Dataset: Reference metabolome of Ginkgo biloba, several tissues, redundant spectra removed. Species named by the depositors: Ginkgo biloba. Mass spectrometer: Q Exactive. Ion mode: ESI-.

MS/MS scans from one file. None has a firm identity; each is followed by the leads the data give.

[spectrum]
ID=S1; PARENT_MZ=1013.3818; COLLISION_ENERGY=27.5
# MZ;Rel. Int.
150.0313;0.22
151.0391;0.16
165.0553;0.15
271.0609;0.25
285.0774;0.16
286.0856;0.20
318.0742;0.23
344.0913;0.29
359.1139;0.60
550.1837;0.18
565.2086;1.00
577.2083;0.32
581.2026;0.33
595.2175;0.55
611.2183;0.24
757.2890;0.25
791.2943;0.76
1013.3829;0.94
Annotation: Fragments with one fitting formula: 150.0313 C6H4N3O2-. No confident formula. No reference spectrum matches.

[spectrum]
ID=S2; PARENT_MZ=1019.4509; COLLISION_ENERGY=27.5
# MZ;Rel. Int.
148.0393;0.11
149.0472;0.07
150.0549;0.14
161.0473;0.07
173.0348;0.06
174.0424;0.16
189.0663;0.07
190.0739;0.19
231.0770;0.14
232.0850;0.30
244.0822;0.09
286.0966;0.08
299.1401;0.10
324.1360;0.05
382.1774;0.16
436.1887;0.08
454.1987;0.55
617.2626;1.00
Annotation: Fragments with one fitting formula: 174.0424 C7H4N5O-, 149.0472 C6H5N4O-. No confident formula. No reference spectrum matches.

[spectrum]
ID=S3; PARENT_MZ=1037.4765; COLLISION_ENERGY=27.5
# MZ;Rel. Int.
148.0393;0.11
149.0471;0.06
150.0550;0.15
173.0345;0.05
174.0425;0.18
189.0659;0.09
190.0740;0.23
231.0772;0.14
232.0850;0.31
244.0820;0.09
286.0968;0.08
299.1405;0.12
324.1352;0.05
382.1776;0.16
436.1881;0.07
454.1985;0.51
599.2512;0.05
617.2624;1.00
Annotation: Fragments with one fitting formula: 174.0425 C7H4N5O-, 149.0471 C6H5N4O-. No confident formula. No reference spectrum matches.

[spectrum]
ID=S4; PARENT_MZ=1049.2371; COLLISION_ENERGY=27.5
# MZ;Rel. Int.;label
125.0231;0.99;
137.0231;0.27;
167.0344;0.17;C8H7O4-
175.0391;0.18;
177.0185;1.00;
243.0300;0.20;C13H7O5-
255.0300;0.30;
261.0767;0.26;C14H13O5-
303.0512;0.21;C15H11O7-
305.0674;0.42;C15H13O7-
379.0827;0.23;C21H15O7-
397.0942;0.17;C21H17O8-
423.0728;0.42;C22H15O9-
441.0832;0.16;C22H17O10-
609.1281;0.19;
677.1328;0.15;C37H25O13-
695.1397;0.15;C37H27O14-
863.1848;0.20;C45H35O18- loss of C8H10O5
Annotation: Tentative composition C53H45O23-. (p = 0.58)

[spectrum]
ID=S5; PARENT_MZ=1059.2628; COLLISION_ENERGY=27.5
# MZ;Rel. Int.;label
125.0230;0.15;
148.0154;0.06;
177.0184;0.27;
199.0393;0.17;
227.0335;0.05;
243.0297;0.86;C13H7O5-
255.0298;0.20;
269.0096;0.08;
271.0249;0.34;
283.0248;0.21;
300.0275;0.58;C15H8O7-•
301.0343;0.05;
392.0518;0.05;
418.0340;0.06;
755.2040;0.34;C33H39O20-
873.2114;0.07;C40H41O22- loss of C8H10O5
891.2207;1.00;C40H43O23- loss of C8H8O4
1059.2620;0.29;C48H51O27- precursor
Annotation: Tentative composition C48H51O27-. Class: Flavonoids. (p = 0.84)

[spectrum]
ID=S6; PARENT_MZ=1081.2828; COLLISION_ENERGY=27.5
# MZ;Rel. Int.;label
135.1167;0.11;
163.1119;0.48;
165.1277;0.06;
175.1118;0.05;
191.1068;0.05;
193.1226;0.06;
255.0296;0.07;
271.0249;0.16;
300.0276;0.32;C15H8O7-•
325.0930;1.00;C15H17O8-
609.1475;0.11;C27H29O16-
755.1837;0.48;C36H35O18-
Annotation: Tentative composition C51H53O26-. (p = 0.75)

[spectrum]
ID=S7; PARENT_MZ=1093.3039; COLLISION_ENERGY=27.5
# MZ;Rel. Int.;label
242.0220;0.07;
258.0171;0.07;
270.0169;0.06;
271.0250;0.06;
273.0410;0.05;C14H9O6-
286.0119;0.06;
287.0203;0.07;
301.0348;0.08;C15H9O7-
315.0150;0.19;
329.0303;0.28;C16H9O8-
330.0382;0.17;C16H10O8-•
344.0538;0.23;C17H12O8-•
345.0615;0.50;C17H13O8-
653.1728;1.00;C29H33O17-
Annotation: Tentative composition C49H57O28-. (p = 0.83)

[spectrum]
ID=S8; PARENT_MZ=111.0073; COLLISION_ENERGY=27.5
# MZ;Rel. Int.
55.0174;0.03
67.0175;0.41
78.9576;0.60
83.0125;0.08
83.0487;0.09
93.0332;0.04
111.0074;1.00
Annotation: Precursor loses CO to 83.0125, CO2 to 67.0175. No confident formula. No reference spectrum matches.

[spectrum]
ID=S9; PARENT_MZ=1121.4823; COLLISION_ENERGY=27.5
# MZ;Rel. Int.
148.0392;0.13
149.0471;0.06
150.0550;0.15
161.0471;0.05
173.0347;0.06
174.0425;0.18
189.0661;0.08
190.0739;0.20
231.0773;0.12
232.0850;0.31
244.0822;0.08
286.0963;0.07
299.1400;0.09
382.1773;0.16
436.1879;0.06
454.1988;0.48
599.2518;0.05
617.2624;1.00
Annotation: Fragments with one fitting formula: 174.0425 C7H4N5O-, 149.0471 C6H5N4O-. No confident formula. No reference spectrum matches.

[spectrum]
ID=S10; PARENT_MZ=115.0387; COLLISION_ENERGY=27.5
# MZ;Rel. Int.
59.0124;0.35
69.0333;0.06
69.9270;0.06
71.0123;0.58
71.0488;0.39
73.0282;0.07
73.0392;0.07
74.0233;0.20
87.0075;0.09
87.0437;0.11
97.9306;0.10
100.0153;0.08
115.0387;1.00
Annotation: Precursor loses CO to 87.0437, C2H4 to 87.0075, C2H2O to 73.0282, CO2 to 71.0488. No confident formula. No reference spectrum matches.

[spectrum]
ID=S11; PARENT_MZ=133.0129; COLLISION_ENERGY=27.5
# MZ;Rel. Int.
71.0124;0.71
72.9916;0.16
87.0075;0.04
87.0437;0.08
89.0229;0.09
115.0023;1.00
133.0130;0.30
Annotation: Precursor loses H2O to 115.0023, C2H4O2 to 72.9916. No confident formula. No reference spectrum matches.

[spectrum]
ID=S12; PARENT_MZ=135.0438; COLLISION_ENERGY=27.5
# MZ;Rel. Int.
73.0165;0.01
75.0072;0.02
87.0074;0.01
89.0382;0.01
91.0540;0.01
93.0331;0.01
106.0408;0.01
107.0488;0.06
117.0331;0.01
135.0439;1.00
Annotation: Precursor loses H2O to 117.0331, CO to 107.0488, CO2 to 91.0540, CH2O2 to 89.0382. Fragments with one fitting formula: 106.0408 C5H4N3-. No confident formula. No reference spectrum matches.

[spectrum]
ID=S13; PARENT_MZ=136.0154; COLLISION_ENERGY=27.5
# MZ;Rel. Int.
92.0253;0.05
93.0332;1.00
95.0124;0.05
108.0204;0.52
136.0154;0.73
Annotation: Precursor loses CO to 108.0204. Fragments with one fitting formula: 108.0204 C4H2N3O-, 92.0253 C4H2N3-. No confident formula. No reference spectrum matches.

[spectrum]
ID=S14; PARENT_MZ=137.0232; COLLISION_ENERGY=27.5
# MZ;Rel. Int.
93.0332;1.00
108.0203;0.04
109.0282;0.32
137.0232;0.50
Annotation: Precursor loses CO to 109.0282, CO2 to 93.0332. No confident formula. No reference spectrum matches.

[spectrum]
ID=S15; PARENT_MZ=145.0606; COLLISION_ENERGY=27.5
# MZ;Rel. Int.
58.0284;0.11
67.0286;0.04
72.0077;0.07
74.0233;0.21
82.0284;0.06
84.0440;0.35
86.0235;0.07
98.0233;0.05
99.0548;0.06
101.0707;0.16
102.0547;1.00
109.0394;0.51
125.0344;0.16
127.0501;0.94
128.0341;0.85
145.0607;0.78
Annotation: Precursor loses NH3 to 128.0341, H2O to 127.0501, 2 H2O to 109.0394, HNCO to 102.0547. No confident formula. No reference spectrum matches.

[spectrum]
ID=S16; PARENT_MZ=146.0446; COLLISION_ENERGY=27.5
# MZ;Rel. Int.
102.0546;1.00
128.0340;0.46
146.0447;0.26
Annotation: Precursor loses H2O to 128.0340, CO2 to 102.0546. No confident formula. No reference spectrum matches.

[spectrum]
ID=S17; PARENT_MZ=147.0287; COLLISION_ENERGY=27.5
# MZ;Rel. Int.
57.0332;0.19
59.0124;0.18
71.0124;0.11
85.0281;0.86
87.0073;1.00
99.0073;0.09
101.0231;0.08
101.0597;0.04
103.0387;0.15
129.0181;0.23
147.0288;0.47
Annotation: Precursor loses H2O to 129.0181, CO2 to 103.0387, C2H4O2 to 87.0073. No confident formula. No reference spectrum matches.

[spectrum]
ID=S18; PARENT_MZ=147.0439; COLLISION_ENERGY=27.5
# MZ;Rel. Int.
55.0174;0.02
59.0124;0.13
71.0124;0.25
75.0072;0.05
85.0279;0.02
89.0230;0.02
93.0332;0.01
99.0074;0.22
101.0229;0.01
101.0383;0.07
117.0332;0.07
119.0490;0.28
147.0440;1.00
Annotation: Precursor loses CO to 119.0490, CH2O to 117.0332, CH2O2 to 101.0383. No confident formula. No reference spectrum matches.

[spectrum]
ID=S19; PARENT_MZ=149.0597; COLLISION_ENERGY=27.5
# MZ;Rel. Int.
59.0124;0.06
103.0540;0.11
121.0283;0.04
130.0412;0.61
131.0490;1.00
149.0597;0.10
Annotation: Precursor loses H2O to 131.0490, CH2O2 to 103.0540. No confident formula. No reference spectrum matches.

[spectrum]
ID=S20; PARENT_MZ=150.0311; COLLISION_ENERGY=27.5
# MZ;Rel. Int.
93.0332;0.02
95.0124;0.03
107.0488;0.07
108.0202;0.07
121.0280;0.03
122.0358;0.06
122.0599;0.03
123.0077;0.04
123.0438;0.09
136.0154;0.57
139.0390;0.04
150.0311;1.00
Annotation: Precursor loses CO to 122.0358, C2H2O to 108.0202. Ranked ion formulas (unconfirmed): C6H4N3O2- (59% of fragment height). Top candidate: [M-H]- of C6H5N3O2. Assuming C6H4N3O2-: fragment formulas: 122.0358 C5H4N3O-, 108.0202 C4H2N3O-. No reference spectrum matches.

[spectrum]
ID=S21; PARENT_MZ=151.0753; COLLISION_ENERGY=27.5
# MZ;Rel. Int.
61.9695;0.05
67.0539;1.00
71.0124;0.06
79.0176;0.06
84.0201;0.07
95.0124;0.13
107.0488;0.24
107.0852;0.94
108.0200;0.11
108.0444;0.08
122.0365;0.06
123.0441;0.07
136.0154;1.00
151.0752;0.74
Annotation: Precursor loses CO2 to 107.0852, C4H8 to 95.0124. Fragments with one fitting formula: 122.0365 C5H4N3O-, 108.0200 C4H2N3O-. No confident formula. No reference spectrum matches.

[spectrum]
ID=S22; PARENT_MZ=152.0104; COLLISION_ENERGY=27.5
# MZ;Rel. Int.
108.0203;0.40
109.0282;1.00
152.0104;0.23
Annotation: Precursor loses CO2 to 108.0203. Fragments with one fitting formula: 108.0203 C4H2N3O-. No confident formula. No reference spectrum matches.

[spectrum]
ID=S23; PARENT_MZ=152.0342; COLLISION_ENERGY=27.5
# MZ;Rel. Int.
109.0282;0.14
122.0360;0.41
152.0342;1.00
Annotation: Precursor loses HNCO to 109.0282. Fragments with one fitting formula: 122.0360 C5H4N3O-. No confident formula. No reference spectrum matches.

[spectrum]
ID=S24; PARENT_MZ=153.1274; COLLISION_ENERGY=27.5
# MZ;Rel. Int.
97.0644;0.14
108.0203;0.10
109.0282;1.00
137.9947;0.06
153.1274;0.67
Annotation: Precursor loses C4H8 to 97.0644. No confident formula. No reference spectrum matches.

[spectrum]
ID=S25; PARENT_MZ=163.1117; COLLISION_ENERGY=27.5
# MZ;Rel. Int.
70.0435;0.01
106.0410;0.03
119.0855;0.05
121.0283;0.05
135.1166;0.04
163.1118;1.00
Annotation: Precursor loses CO to 135.1166. Fragments with one fitting formula: 106.0410 C5H4N3-. No confident formula. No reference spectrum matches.
